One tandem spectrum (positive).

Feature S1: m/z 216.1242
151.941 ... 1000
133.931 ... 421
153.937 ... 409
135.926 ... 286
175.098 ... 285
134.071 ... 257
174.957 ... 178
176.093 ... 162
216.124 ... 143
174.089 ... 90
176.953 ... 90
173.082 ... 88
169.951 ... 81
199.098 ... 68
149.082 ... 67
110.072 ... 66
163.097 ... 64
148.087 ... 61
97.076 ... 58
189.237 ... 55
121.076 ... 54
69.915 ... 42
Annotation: Ion formula probably C11H14N5+. A better scan would help confirm this. Much of the strong signal is not assigned to this ion. It comes off at 455 s.

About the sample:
Acquired on: Q Exactive
Study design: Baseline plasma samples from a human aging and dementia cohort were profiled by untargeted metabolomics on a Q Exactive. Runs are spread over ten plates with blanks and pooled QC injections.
Run type: blank
Project: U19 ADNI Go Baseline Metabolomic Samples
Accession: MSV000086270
